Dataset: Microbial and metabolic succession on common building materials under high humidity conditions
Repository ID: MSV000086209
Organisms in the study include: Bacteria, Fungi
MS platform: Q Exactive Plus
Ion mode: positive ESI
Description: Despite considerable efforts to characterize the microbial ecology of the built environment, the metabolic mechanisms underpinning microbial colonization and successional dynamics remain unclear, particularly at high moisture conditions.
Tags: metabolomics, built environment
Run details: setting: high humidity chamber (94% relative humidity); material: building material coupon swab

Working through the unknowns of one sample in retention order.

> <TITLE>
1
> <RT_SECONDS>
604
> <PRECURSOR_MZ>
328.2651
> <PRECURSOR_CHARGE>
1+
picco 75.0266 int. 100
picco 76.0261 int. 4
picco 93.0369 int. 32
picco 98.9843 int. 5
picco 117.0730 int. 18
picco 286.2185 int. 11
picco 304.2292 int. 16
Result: Losses from the precursor: C3H6 to 286.2185. Tentative formulas, best first: C19H38NOS+, score 0.34. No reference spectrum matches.

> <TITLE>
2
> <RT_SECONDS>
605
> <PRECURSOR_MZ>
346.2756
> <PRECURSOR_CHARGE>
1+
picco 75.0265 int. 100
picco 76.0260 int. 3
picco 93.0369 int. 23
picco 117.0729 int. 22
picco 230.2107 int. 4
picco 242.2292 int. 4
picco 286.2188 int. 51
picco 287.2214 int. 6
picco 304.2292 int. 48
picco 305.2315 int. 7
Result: Losses from the precursor: C3H6 to 304.2292. Tentative formulas, best first: C19H40NO2S+, score 0.13. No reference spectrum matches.

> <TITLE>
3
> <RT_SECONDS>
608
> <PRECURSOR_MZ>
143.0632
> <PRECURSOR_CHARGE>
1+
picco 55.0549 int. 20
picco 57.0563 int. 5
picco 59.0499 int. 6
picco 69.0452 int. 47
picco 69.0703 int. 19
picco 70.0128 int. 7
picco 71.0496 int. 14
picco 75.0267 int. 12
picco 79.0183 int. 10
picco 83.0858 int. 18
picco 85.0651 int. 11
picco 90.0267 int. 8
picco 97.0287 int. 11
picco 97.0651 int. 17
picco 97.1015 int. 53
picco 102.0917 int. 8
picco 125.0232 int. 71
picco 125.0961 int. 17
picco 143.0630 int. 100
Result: Best ion formula, uncertain: C6H11N2S+. The call may need more than this one scan.

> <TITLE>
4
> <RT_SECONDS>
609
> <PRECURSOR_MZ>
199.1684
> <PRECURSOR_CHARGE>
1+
picco 55.0548 int. 4 [C4H7+]
picco 67.0545 int. 4 [C5H7+]
picco 69.0704 int. 100 [C5H9+]
picco 72.9184 int. 4
picco 74.0969 int. 54
picco 81.0700 int. 6 [C6H9+]
picco 90.0243 int. 4
picco 95.0857 int. 6 [C7H11+]
picco 96.9611 int. 7
picco 100.0758 int. 9
picco 107.0854 int. 7 [C8H11+ (C4H12O2 lost)]
picco 111.1170 int. 44 [C8H15+ (C4H8O2 lost)]
picco 121.1019 int. 5 [C9H13+ (C3H10O2 lost)]
picco 128.9500 int. 4
picco 136.9541 int. 4
picco 158.1541 int. 15
picco 163.1485 int. 5 [C12H19+ (2 H2O lost)]
picco 166.0941 int. 4
Result: Likely formula C12H22O2 ([M+H]+, ion C12H23O2+).

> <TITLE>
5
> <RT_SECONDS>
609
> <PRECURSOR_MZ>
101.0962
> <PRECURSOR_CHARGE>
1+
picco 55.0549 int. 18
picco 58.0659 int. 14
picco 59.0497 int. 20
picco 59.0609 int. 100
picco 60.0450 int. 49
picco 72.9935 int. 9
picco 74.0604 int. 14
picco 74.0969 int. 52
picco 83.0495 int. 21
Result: Likely formula C6H12O ([M+H]+, ion C6H13O+). Much of the strong signal is not assigned to this ion.

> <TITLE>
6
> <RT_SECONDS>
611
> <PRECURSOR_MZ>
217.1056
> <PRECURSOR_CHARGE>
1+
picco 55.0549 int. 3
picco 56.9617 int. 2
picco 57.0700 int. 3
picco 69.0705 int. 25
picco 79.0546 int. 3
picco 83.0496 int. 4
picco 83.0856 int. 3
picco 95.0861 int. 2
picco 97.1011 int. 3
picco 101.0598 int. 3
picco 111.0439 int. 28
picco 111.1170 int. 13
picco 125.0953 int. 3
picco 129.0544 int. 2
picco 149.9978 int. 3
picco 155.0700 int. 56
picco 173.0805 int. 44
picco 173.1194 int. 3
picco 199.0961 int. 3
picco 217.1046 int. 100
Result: Tentative formulas, best first: C10H17O5+, score 0.87. The first would be C10H16O5 as [M+H]+. If C10H17O5+: assigned ions: 199.0961 C10H15O4+, 173.0805 C8H13O4+, 155.0700 C8H11O3+, 129.0544 C6H9O3+, 125.0953 C8H13O+, 111.1170 C8H15+, 111.0439 C6H7O2+, 101.0598 C5H9O2+, 97.1011 C7H13+, 95.0861 C7H11+, 83.0856 C6H11+, 83.0496 C5H7O+, 79.0546 C6H7+, 69.0705 C5H9+, 57.0700 C4H9+, 55.0549 C4H7+. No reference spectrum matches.

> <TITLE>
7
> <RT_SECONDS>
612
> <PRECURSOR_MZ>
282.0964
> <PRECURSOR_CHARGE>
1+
picco 55.0549 int. 22 [C4H7+]
picco 67.0547 int. 14 [C5H7+]
picco 69.0704 int. 63 [C5H9+]
picco 81.0703 int. 41 [C6H9+]
picco 83.0859 int. 36 [C6H11+]
picco 93.0699 int. 20 [C7H9+]
picco 95.0858 int. 39 [C7H11+]
picco 97.1014 int. 37 [C7H13+]
picco 105.0697 int. 14 [C8H9+]
picco 109.1014 int. 34 [C8H13+]
picco 119.0856 int. 11 [C9H11+]
picco 121.1013 int. 23 [C9H13+]
picco 133.1011 int. 23 [C10H13+]
picco 147.1164 int. 23 [C11H15+]
picco 150.0266 int. 14
picco 151.0274 int. 13
picco 179.0331 int. 54 [C9H7O4+]
picco 223.0229 int. 69 [C10H7O6+ (C3H9N lost)]
picco 223.1119 int. 13
picco 239.0909 int. 95 [C12H15O5+ (HNCO lost)]
picco 245.2271 int. 11
picco 265.0695 int. 100 [C13H13O6+ (NH3 lost)]
Result: Best ion formula, uncertain: C13H16NO6+. The call may need more than this one scan.

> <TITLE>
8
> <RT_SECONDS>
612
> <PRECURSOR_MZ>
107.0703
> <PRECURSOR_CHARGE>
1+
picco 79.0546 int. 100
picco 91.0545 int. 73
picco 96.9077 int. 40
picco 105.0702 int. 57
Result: The ion is C4H11O3+. This scan alone may not settle the call.

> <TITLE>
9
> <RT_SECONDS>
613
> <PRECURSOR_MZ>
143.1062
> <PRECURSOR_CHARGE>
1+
picco 55.0549 int. 58 [C4H7+ (C4H8O2 lost)]
picco 69.0452 int. 59
picco 69.0704 int. 15 [C5H9+ (C3H6O2 lost)]
picco 71.0499 int. 23 [C4H7O+ (C4H8O lost)]
picco 75.0266 int. 16
picco 79.0183 int. 11
picco 79.0547 int. 9 [C6H7+ (C2H8O2 lost)]
picco 83.0496 int. 7 [C5H7O+ (C3H8O lost)]
picco 83.0859 int. 30 [C6H11+ (C2H4O2 lost)]
picco 85.0651 int. 13 [C5H9O+ (C3H6O lost)]
picco 88.0232 int. 6
picco 97.0287 int. 24
picco 97.0650 int. 25 [C6H9O+ (C2H6O lost)]
picco 97.1015 int. 65 [C7H13+ (CH2O2 lost)]
picco 105.8821 int. 7
picco 125.0231 int. 100
picco 125.0960 int. 27 [C8H13O+ (H2O lost)]
picco 143.1068 int. 15 [precursor]
Result: Likely formula C8H14O2 ([M+H]+, ion C8H15O2+).
Ranked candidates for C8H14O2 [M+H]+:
  Cyclohexyl acetate, CC(=O)OC1CCCCC1, p=24%
  hex-2-enyl acetate, CCCC=CCOC(C)=O, p=8%
  Cyclohexylacetic acid, O=C(O)CC1CCCCC1, p=7%
  CCCC1CCCC(=O)O1, p=5%
  gamma-Octanolactone, CCCCC1CCC(=O)O1, p=4%
  none of these, p=52%

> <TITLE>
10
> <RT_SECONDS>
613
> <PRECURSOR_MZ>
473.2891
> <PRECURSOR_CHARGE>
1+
picco 56.9791 int. 5
picco 69.0704 int. 9 [C5H9+]
picco 81.0702 int. 10 [C6H9+]
picco 95.0856 int. 12 [C7H11+]
picco 107.0860 int. 7 [C8H11+]
picco 121.1015 int. 13 [C9H13+]
picco 123.1165 int. 10 [C9H15+]
picco 133.1010 int. 9 [C10H13+]
picco 144.9404 int. 6
picco 151.0380 int. 25 [C8H7O3+]
picco 184.8026 int. 7
picco 187.1112 int. 100 [C13H15O+]
picco 189.1640 int. 7 [C14H21+]
picco 203.1045 int. 8
picco 229.1940 int. 53 [C17H25+]
picco 257.1525 int. 10 [C17H21O2+]
picco 266.9482 int. 7
picco 276.8236 int. 8
picco 296.7771 int. 9
picco 397.1267 int. 7
Result: Best ion formula, uncertain: C28H41O6+. This scan alone may not settle the call.

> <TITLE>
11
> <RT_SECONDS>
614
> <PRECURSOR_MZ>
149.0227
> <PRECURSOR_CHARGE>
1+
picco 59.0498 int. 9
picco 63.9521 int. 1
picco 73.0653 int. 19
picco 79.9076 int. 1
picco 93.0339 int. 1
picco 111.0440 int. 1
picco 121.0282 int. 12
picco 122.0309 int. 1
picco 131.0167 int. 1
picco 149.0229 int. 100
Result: The ion is C8H5O3+. This scan alone may not settle the call.

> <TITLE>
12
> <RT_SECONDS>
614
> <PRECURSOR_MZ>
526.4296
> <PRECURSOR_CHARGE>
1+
picco 57.0705 int. 18 [C4H9+]
picco 71.0861 int. 16 [C5H11+]
picco 85.1016 int. 9 [C6H13+]
picco 89.0600 int. 100
picco 133.0854 int. 49
picco 177.1123 int. 9
picco 327.2004 int. 3
picco 337.2708 int. 4
Result: [M+NH4]+ of C27H56O8; a weak lead is CCCCCCCCCCCCCOCCOCCOCCOCCOCCOCCOCCO or something close to it. Likely class: Organooxygen compounds.
Ranked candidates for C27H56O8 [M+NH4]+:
  CCCCCCCCCCCCCOCCOCCOCCOCCOCCOCCOCCO, p=70%
  CC(C)CCCCCCCCCCOCCOCCOCCOCCOCCOCCOCCO, p=4%
  none of these, p=26%

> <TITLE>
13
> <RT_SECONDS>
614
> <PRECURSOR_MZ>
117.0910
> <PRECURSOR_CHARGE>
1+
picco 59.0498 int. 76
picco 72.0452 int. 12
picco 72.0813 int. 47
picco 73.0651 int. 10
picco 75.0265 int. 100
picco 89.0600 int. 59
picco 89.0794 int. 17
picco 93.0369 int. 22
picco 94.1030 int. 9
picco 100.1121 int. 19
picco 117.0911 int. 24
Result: Best ion formula, uncertain: C6H13O2+. Much of the strong signal is not assigned to this ion.

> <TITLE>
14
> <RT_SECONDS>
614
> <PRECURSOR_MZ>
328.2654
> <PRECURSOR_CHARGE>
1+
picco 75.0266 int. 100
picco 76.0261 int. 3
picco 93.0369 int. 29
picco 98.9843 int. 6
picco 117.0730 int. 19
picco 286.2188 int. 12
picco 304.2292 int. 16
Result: Losses from the precursor: C3H6 to 286.2188. Tentative formulas, best first: C19H38NOS+, score 0.52. The first would be C19H37NOS as [M+H]+. If C19H38NOS+: peaks explained: 286.2188 C16H32NOS+, 117.0730 C6H13S+, 93.0369 C3H9OS+, 75.0266 C3H7S+. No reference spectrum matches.

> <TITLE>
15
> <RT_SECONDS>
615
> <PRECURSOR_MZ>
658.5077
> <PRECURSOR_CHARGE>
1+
picco 57.0703 int. 14 [C4H9+]
picco 67.0546 int. 4 [C5H7+]
picco 71.0860 int. 21 [C5H11+]
picco 75.0266 int. 18
picco 81.0705 int. 6 [C6H9+]
picco 85.1016 int. 8 [C6H13+]
picco 87.0443 int. 5 [C4H7O2+]
picco 89.0601 int. 100 [C4H9O2+]
picco 90.0249 int. 5
picco 107.9161 int. 4
picco 117.0733 int. 6
picco 121.1018 int. 4 [C9H13+]
picco 133.0857 int. 46 [C6H13O3+]
picco 177.1119 int. 5 [C8H17O4+]
picco 183.1385 int. 9 [C11H19O2+]
picco 274.9716 int. 4
picco 279.2333 int. 8
picco 286.2170 int. 6 [C19H28NO+]
picco 304.2309 int. 9
picco 316.8129 int. 4
Result: [M+NH4]+ of C33H68O11; a weak lead is C13-Alcohol-10-ethoxylate, CCCCCCCCCCCCCOCCOCCOCCOCCOCCOCCOCCOCCOCCOCCO or something close to it.
Ranked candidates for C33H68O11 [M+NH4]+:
  C13-Alcohol-10-ethoxylate, CCCCCCCCCCCCCOCCOCCOCCOCCOCCOCCOCCOCCOCCOCCO, p=50%
  CC(C)CCCCCCCCCCOCCOCCOCCOCCOCCOCCOCCOCCOCCOCCO, p=5%
  none of these, p=45%

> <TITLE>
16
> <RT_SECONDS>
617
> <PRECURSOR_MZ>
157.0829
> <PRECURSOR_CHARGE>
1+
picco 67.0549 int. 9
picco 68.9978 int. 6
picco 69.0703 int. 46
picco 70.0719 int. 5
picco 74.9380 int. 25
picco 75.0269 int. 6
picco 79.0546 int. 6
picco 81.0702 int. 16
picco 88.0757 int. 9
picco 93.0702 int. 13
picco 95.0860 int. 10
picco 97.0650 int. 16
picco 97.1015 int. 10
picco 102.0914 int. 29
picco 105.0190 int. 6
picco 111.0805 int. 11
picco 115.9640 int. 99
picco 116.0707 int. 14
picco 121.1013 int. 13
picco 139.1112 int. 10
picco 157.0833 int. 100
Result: Best ion formula, uncertain: C6H14NaO3+. This ion alone may not settle the call. Much of the strong signal is not assigned to this ion.

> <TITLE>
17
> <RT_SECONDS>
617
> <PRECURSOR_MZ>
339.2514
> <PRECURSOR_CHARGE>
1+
picco 55.0547 int. 5 [C4H7+]
picco 69.0703 int. 8 [C5H9+]
picco 79.0546 int. 8 [C6H7+]
picco 81.0703 int. 25 [C6H9+]
picco 83.0859 int. 21 [C6H11+]
picco 93.0702 int. 7 [C7H9+]
picco 95.0858 int. 23 [C7H11+]
picco 97.1014 int. 10 [C7H13+]
picco 107.0856 int. 10 [C8H11+]
picco 109.1011 int. 12 [C8H13+]
picco 121.1010 int. 11 [C9H13+]
picco 123.1166 int. 6 [C9H15+]
picco 125.0958 int. 5 [C8H13O+]
picco 133.1008 int. 7 [C10H13+]
picco 135.1168 int. 7 [C10H15+]
picco 149.1326 int. 8 [C11H17+]
picco 171.1170 int. 7 [C13H15+]
picco 279.7006 int. 6
picco 293.2101 int. 100 [C18H29O3+ (C2H6O lost)]
picco 294.2129 int. 6
picco 319.9430 int. 5
picco 325.8973 int. 6
Result: Tentatively the lipid FA 18:3;O2 ethyl ester (C20H34O4, [M+H]+).

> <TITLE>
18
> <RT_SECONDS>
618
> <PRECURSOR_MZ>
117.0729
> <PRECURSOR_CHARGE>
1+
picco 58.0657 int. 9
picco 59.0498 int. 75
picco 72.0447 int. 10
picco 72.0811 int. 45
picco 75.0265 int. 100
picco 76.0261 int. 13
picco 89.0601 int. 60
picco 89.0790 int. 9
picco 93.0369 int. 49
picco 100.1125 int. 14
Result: Losses from the precursor: C3H6 to 75.0265. Formula: undetermined. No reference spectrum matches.

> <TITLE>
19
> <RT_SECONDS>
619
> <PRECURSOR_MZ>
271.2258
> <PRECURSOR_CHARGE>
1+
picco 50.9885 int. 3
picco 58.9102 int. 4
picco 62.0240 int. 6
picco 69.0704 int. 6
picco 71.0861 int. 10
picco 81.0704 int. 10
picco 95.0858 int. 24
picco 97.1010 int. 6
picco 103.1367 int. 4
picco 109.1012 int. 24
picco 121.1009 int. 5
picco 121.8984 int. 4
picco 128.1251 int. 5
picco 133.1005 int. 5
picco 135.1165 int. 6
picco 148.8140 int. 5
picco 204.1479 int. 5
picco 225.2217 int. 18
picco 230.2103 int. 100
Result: The ion is C16H31O3+. Much of the strong signal is not assigned to this ion.

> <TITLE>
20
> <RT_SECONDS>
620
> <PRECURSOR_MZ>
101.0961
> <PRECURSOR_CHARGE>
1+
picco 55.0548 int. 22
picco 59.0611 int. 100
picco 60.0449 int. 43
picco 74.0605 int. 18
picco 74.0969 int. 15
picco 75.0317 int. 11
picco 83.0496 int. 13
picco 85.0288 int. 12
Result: Best ion formula, uncertain: C6H13O+. This scan alone may not settle the call. Much of the strong signal is not assigned to this ion.

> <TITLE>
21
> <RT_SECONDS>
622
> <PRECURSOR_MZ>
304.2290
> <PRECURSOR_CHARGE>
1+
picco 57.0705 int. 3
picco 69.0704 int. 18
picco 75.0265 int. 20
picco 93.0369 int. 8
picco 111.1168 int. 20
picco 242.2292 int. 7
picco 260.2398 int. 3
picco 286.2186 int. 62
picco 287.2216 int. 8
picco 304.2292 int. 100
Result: Losses from the precursor: H2O to 286.2186. Tentative formulas, best first: C16H34NO2S+, score 0.62. The first would be C16H33NO2S as [M+H]+. If C16H34NO2S+: fragment formulas: 286.2186 C16H32NOS+, 260.2398 C15H34NS+, 111.1168 C8H15+, 93.0369 C3H9OS+, 75.0265 C3H7S+, 69.0704 C5H9+, 57.0705 C4H9+. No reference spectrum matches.

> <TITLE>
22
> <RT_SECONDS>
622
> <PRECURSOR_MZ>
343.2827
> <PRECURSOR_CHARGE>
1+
picco 57.0706 int. 10 [C4H9+]
picco 67.0547 int. 9 [C5H7+]
picco 79.0544 int. 6 [C6H7+]
picco 81.0703 int. 28 [C6H9+]
picco 86.9022 int. 7
picco 93.0701 int. 8 [C7H9+]
picco 95.0859 int. 35 [C7H11+]
picco 105.0337 int. 11 [C7H5O+]
picco 109.1014 int. 29 [C8H13+]
picco 131.0849 int. 7 [C10H11+]
picco 133.1011 int. 66 [C10H13+]
picco 134.1047 int. 7
picco 135.1169 int. 10 [C10H15+]
picco 147.1171 int. 12 [C11H15+]
picco 159.1169 int. 27 [C12H15+]
picco 163.0755 int. 14
picco 173.1320 int. 100 [C13H17+]
picco 174.1356 int. 11
picco 188.8662 int. 9
picco 230.0812 int. 11
picco 231.0657 int. 42
picco 255.2111 int. 12 [C19H27+ (CH12O4 lost)]
Result: Likely formula C20H38O4 ([M+H]+, ion C20H39O4+).
